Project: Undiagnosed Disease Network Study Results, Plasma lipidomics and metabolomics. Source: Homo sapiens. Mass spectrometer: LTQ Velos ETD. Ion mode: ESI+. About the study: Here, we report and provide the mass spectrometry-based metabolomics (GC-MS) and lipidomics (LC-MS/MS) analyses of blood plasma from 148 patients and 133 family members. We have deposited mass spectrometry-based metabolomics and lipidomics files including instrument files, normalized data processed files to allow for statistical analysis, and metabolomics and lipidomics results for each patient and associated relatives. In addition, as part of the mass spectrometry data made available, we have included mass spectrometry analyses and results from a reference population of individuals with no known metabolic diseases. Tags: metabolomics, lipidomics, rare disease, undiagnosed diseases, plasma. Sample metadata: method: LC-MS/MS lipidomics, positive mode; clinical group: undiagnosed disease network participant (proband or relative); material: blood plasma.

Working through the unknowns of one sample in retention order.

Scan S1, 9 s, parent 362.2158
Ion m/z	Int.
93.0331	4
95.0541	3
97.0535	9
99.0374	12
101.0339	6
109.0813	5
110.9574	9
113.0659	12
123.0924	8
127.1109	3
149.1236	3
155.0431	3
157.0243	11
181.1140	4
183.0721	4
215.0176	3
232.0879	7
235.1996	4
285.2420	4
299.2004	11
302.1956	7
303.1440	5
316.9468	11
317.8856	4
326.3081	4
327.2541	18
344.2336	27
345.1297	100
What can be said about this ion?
Composition C17H32NO7+; not identified further. A better scan would help confirm this. Much of the strong signal is not assigned to this ion.

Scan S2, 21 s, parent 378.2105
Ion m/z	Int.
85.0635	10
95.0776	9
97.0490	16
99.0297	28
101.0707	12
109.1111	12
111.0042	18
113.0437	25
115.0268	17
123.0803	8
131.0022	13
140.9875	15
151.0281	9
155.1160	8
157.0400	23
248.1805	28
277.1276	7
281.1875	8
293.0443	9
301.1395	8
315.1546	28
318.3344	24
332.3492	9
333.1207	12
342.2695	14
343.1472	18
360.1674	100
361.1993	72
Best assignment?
By mass alone: 123.0803 C8H11O+, 101.0707 C4H9N2O+.

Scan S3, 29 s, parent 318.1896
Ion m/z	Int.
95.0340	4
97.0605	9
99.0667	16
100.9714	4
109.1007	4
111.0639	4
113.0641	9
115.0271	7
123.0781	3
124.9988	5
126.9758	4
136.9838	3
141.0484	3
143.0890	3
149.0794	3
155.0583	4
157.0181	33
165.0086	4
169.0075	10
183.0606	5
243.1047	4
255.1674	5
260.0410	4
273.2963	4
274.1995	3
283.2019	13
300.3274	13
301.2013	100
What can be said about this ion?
Composition C15H28NO6+; not identified further. A better scan would help confirm this. Much of the strong signal is not assigned to this ion.

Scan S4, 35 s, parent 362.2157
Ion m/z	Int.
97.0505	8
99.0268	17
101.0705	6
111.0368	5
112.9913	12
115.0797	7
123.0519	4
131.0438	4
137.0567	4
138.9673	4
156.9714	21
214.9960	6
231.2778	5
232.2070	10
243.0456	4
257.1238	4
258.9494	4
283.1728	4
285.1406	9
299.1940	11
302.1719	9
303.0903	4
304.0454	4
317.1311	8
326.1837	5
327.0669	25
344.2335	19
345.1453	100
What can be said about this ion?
Composition C17H32NO7+; not identified further. A better scan would help confirm this. Much of the strong signal is not assigned to this ion.

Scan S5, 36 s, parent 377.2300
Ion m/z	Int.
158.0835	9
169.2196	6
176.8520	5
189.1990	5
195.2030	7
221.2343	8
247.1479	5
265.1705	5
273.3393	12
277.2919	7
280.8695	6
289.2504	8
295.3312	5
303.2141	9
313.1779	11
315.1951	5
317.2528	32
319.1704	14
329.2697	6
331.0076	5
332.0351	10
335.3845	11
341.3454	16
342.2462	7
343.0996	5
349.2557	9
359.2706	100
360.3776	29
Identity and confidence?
Best ion formula, uncertain: C22H33O5+. Much of the strong signal is not assigned to this ion.

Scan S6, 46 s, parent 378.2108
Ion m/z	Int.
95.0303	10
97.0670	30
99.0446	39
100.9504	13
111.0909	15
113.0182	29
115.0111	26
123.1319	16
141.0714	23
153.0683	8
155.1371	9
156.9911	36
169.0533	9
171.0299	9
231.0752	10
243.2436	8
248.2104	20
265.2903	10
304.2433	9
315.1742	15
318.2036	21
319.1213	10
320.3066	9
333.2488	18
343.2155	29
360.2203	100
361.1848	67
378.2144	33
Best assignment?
Best ion formula, uncertain: C17H32NO8+. A better scan would help confirm this. Much of the strong signal is not assigned to this ion.

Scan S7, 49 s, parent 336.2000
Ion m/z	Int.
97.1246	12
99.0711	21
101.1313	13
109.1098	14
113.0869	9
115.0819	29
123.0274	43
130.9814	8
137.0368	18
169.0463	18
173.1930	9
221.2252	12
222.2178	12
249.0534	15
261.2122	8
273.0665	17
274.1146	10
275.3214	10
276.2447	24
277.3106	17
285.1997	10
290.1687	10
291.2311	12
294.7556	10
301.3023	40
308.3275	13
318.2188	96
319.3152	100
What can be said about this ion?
Best ion formula, uncertain: C15H30NO7+. Another ion of the same compound would help confirm this. Much of the strong signal is not assigned to this ion.

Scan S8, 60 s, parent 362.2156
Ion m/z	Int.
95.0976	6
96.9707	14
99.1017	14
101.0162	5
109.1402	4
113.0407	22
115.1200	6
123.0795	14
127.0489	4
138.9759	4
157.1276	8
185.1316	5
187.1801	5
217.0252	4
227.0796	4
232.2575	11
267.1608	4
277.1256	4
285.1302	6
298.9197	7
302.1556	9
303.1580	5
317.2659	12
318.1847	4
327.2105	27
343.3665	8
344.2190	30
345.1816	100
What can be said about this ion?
Composition C17H32NO7+; not identified further. A better scan would help confirm this.

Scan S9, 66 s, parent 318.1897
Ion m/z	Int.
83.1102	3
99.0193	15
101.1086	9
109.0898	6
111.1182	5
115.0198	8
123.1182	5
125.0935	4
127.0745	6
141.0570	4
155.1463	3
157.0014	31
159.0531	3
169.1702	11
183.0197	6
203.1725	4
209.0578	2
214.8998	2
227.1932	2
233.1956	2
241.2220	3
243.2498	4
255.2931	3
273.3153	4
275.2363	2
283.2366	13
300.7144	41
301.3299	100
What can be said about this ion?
Composition C15H28NO6+; not identified further. A better scan would help confirm this. Much of the strong signal is not assigned to this ion.

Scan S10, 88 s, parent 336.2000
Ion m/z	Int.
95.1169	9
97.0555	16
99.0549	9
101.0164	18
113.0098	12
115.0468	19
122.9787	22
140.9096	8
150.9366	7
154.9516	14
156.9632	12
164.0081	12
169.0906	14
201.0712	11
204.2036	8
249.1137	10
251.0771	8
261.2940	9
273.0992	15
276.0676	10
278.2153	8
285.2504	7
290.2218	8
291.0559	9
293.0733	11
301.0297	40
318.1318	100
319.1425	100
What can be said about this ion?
Best ion formula, uncertain: C15H30NO7+. Another ion of the same compound would help confirm this. Much of the strong signal is not assigned to this ion.

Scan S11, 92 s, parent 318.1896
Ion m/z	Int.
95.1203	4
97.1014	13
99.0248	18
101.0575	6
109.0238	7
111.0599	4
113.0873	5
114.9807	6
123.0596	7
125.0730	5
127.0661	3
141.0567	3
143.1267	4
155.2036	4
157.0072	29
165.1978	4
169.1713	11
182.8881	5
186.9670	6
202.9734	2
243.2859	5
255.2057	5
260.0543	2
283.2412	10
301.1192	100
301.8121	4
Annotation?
Composition C15H28NO6+; not identified further. A better scan would help confirm this. Much of the strong signal is not assigned to this ion.

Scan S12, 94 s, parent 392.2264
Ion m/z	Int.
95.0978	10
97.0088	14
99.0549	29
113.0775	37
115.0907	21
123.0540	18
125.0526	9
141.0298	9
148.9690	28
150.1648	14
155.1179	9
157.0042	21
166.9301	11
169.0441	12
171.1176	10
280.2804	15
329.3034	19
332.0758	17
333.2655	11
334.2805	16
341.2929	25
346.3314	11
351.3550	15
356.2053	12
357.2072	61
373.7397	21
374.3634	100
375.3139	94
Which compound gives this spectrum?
Best ion formula, uncertain: C19H30N5O4+. A better scan would help confirm this. Much of the strong signal is not assigned to this ion.

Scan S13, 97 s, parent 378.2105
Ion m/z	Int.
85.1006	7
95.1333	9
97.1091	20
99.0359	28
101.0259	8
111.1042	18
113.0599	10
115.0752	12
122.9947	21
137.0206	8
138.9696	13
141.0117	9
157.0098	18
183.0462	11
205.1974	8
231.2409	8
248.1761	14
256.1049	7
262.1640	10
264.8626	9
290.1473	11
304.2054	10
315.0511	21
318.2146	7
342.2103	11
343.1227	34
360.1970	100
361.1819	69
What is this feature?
Best ion formula, uncertain: C17H32NO8+. A better scan would help confirm this.

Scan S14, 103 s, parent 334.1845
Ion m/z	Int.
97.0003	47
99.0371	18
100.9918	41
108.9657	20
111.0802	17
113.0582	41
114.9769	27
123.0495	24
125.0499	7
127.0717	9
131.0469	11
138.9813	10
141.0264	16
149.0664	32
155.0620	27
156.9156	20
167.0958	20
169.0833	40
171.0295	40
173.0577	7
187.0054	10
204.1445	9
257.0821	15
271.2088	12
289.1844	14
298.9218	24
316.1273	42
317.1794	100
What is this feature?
By mass alone: 111.0802 C7H11O+.

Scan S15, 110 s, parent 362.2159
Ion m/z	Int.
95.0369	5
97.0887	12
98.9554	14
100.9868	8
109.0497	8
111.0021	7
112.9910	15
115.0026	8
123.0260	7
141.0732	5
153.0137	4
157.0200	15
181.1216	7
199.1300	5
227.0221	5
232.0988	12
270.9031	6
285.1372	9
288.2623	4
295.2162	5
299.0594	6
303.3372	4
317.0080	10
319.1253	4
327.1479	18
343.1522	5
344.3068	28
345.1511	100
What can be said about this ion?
Composition C17H32NO7+; not identified further. A better scan would help confirm this. Much of the strong signal is not assigned to this ion.

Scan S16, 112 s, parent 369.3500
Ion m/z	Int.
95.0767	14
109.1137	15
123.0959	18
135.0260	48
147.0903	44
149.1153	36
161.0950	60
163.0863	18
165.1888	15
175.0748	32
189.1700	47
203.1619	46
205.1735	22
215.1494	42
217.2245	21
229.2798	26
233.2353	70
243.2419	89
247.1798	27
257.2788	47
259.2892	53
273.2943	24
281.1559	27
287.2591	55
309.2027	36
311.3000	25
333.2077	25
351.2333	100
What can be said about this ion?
Composition C27H45+; not identified further. A better scan would help confirm this. Much of the strong signal is not assigned to this ion.

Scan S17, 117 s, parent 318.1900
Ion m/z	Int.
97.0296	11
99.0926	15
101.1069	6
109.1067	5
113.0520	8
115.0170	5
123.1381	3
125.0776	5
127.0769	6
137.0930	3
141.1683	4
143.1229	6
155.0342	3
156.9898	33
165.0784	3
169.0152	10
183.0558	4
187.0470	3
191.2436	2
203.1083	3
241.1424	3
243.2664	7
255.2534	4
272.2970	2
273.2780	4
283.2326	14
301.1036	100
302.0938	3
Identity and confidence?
Composition C15H28NO6+; not identified further. A better scan would help confirm this. Much of the strong signal is not assigned to this ion.

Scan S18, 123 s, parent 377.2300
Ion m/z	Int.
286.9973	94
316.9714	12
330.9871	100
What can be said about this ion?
Best ion formula, uncertain: C22H33O5+. A better scan would help confirm this. Much of the strong signal is not assigned to this ion.

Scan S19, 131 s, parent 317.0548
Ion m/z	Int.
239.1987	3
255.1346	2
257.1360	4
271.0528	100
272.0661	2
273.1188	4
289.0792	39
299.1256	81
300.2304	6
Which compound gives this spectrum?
Best ion formula, uncertain: C13H12F3N2O2S+.
